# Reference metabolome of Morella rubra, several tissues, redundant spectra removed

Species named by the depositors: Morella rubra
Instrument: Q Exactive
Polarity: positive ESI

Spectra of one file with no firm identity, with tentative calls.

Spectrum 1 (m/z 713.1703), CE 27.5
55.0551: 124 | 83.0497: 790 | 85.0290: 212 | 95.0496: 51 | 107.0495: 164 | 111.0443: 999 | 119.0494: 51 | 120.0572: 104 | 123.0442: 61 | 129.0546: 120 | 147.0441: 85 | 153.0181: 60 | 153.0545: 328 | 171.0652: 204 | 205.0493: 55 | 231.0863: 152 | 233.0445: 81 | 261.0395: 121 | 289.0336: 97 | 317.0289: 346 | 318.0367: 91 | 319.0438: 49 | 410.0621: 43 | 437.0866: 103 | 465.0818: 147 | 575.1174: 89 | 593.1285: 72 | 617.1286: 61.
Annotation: Ion formula probably C34H33O17+. (p = 0.55).
Assigned peaks: m/z 617.1286 C32H25O13+ (C2H8O4 lost); m/z 593.1285 C30H25O13+; m/z 575.1174 C30H23O12+; m/z 465.0818 C24H17O10+; m/z 437.0866 C23H17O9+; m/z 317.0289 C15H9O8+; m/z 289.0336 C14H9O7+; m/z 261.0395 C13H9O6+; m/z 233.0445 C12H9O5+; m/z 231.0863 C10H15O6+; m/z 205.0493 C11H9O4+; m/z 171.0652 C8H11O4+; m/z 153.0545 C8H9O3+; m/z 153.0181 C7H5O4+; m/z 147.0441 C9H7O2+; m/z 129.0546 C6H9O3+; m/z 123.0442 C7H7O2+; m/z 120.0572 C8H8O+•; m/z 119.0494 C8H7O+; m/z 111.0443 C6H7O2+; m/z 107.0495 C7H7O+; m/z 95.0496 C6H7O+; m/z 85.0290 C4H5O2+; m/z 83.0497 C5H7O+; m/z 55.0551 C4H7+

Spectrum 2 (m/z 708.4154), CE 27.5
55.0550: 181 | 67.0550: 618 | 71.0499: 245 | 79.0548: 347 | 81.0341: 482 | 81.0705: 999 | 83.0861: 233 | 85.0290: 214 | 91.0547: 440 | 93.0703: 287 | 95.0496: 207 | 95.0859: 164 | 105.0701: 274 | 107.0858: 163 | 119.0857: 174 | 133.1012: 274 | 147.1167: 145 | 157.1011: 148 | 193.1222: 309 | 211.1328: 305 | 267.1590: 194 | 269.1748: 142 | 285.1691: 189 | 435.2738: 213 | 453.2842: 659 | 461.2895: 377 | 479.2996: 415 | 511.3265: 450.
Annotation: Ion formula probably C34H62NO14+. (p = 0.77).
Assigned peaks: m/z 511.3265 C28H47O8+; m/z 453.2842 C25H41O7+; m/z 285.1691 C15H25O5+; m/z 269.1748 C15H25O4+; m/z 267.1590 C15H23O4+; m/z 211.1328 C12H19O3+; m/z 193.1222 C12H17O2+; m/z 157.1011 C12H13+; m/z 147.1167 C11H15+; m/z 133.1012 C10H13+; m/z 119.0857 C9H11+; m/z 107.0858 C8H11+; m/z 105.0701 C8H9+; m/z 95.0859 C7H11+; m/z 95.0496 C6H7O+; m/z 93.0703 C7H9+; m/z 91.0547 C7H7+; m/z 85.0290 C4H5O2+; m/z 83.0861 C6H11+; m/z 81.0705 C6H9+; m/z 81.0341 C5H5O+; m/z 79.0548 C6H7+; m/z 71.0499 C4H7O+; m/z 67.0550 C5H7+; m/z 55.0550 C4H7+

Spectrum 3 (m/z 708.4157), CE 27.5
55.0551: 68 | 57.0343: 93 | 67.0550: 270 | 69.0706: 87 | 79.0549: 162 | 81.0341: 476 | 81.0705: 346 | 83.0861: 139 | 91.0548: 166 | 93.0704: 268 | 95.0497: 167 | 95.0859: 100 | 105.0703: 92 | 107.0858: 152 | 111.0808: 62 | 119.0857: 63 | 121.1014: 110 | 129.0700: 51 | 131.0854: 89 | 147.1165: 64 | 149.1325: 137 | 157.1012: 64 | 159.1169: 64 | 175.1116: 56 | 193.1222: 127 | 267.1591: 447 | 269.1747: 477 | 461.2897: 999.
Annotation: Ion formula probably C34H62NO14+. (p = 0.77).
Assigned peaks: m/z 269.1747 C15H25O4+; m/z 267.1591 C15H23O4+; m/z 193.1222 C12H17O2+; m/z 175.1116 C12H15O+; m/z 159.1169 C12H15+; m/z 157.1012 C12H13+; m/z 149.1325 C11H17+; m/z 147.1165 C11H15+; m/z 131.0854 C10H11+; m/z 129.0700 C10H9+; m/z 121.1014 C9H13+; m/z 119.0857 C9H11+; m/z 111.0808 C7H11O+; m/z 107.0858 C8H11+; m/z 105.0703 C8H9+; m/z 95.0859 C7H11+; m/z 95.0497 C6H7O+; m/z 93.0704 C7H9+; m/z 91.0548 C7H7+; m/z 83.0861 C6H11+; m/z 81.0705 C6H9+; m/z 81.0341 C5H5O+; m/z 79.0549 C6H7+; m/z 69.0706 C5H9+; m/z 67.0550 C5H7+; m/z 57.0343 C3H5O+; m/z 55.0551 C4H7+

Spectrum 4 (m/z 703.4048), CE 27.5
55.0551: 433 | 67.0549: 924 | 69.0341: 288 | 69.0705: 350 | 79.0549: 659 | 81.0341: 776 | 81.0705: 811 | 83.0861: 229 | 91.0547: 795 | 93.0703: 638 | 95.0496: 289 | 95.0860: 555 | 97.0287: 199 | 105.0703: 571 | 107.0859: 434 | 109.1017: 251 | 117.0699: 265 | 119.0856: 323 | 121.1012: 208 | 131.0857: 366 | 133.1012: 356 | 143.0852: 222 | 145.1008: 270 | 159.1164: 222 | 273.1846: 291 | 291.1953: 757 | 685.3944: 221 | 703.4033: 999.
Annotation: Losses from the precursor: H2O to 685.3944. Low-mass fragments fit 143.0852 C11H11+, 133.1012 C10H13+, 131.0857 C10H11+, 121.1012 C9H13+, 119.0856 C9H11+, 117.0699 C9H9+, 109.1017 C8H13+, 107.0859 C8H11+, 105.0703 C8H9+, 97.0287 C5H5O2+, 95.0860 C7H11+, 95.0496 C6H7O+, 93.0703 C7H9+, 91.0547 C7H7+. Possible markers: 91.0547 (benzyl or tropylium).

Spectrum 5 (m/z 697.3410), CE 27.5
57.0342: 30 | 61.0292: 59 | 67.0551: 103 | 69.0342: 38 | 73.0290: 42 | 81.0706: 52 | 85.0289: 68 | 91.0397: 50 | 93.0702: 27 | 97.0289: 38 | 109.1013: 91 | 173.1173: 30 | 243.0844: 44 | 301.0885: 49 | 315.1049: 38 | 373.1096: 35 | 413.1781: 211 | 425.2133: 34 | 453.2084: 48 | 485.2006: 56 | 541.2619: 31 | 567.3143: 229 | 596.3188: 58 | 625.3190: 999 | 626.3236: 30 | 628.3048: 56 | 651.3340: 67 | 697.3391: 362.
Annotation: Low-mass fragments fit 109.1013 C8H13+, 85.0289 C4H5O2+.

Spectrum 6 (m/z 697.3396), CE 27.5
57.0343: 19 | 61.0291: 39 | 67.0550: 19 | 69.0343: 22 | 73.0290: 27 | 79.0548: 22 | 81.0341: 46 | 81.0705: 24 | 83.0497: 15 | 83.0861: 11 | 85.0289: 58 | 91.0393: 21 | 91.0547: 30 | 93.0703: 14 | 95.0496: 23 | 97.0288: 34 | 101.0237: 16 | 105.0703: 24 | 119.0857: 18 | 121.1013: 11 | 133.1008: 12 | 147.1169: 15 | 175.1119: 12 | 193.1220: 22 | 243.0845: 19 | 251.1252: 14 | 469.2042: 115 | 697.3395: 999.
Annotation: Tentatively the lipid MGDG 24:4;O4 (C33H54O14, [M+Na]+). (p = 0.52).
Assigned peaks: m/z 697.3395 C33H54NaO14+ (precursor); m/z 469.2042 C21H34NaO10+; m/z 251.1252 C12H20NaO4+; m/z 243.0845 C9H16NaO6+; m/z 193.1220 C12H17O2+; m/z 175.1119 C12H15O+; m/z 147.1169 C11H15+; m/z 133.1008 C10H13+; m/z 121.1013 C9H13+; m/z 119.0857 C9H11+; m/z 105.0703 C8H9+; m/z 101.0237 C4H5O3+; m/z 97.0288 C5H5O2+; m/z 95.0496 C6H7O+; m/z 93.0703 C7H9+; m/z 91.0547 C7H7+; m/z 91.0393 C3H7O3+; m/z 85.0289 C4H5O2+; m/z 83.0861 C6H11+; m/z 83.0497 C5H7O+; m/z 81.0705 C6H9+; m/z 81.0341 C5H5O+; m/z 79.0548 C6H7+; m/z 73.0290 C3H5O2+; m/z 69.0343 C4H5O+; m/z 67.0550 C5H7+; m/z 61.0291 C2H5O2+; m/z 57.0343 C3H5O+

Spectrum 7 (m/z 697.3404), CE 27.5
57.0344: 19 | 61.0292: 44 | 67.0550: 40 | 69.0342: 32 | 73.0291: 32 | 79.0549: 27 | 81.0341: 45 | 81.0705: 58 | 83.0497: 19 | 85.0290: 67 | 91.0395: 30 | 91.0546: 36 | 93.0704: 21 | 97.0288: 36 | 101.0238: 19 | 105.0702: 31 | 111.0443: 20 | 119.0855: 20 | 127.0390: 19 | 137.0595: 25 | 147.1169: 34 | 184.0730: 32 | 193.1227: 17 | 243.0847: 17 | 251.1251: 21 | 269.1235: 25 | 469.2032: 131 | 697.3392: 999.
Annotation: Ion formula probably C33H54NaO14+. (p = 0.64).
Assigned peaks: m/z 697.3392 C33H54NaO14+ (precursor); m/z 269.1235 C10H21O8+; m/z 251.1251 C12H20NaO4+; m/z 243.0847 C9H16NaO6+; m/z 193.1227 C12H17O2+; m/z 184.0730 C9H12O4+•; m/z 147.1169 C11H15+; m/z 137.0595 C8H9O2+; m/z 127.0390 C6H7O3+; m/z 119.0855 C9H11+; m/z 111.0443 C6H7O2+; m/z 105.0702 C8H9+; m/z 101.0238 C4H5O3+; m/z 97.0288 C5H5O2+; m/z 93.0704 C7H9+; m/z 91.0546 C7H7+; m/z 91.0395 C3H7O3+; m/z 85.0290 C4H5O2+; m/z 83.0497 C5H7O+; m/z 81.0705 C6H9+; m/z 81.0341 C5H5O+; m/z 79.0549 C6H7+; m/z 73.0291 C3H5O2+; m/z 69.0342 C4H5O+; m/z 67.0550 C5H7+; m/z 61.0292 C2H5O2+; m/z 57.0344 C3H5O+

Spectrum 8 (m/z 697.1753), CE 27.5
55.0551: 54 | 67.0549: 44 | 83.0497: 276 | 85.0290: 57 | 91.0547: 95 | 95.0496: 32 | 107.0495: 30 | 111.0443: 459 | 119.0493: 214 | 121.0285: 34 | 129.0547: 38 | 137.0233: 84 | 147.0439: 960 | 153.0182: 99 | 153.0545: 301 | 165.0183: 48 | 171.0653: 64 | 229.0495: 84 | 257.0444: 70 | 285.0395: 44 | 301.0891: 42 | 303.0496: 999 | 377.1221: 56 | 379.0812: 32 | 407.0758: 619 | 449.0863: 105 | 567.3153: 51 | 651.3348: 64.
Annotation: Likely formula C34H32O16 ([M+H]+, ion C34H33O16+). (p = 0.78).
Assigned peaks: m/z 449.0863 C24H17O9+; m/z 407.0758 C22H15O8+; m/z 303.0496 C15H11O7+; m/z 285.0395 C15H9O6+; m/z 257.0444 C14H9O5+; m/z 229.0495 C13H9O4+; m/z 171.0653 C8H11O4+; m/z 165.0183 C8H5O4+; m/z 153.0545 C8H9O3+; m/z 153.0182 C7H5O4+; m/z 147.0439 C9H7O2+; m/z 137.0233 C7H5O3+; m/z 119.0493 C8H7O+; m/z 111.0443 C6H7O2+; m/z 91.0547 C7H7+; m/z 85.0290 C4H5O2+; m/z 83.0497 C5H7O+; m/z 67.0549 C5H7+; m/z 55.0551 C4H7+
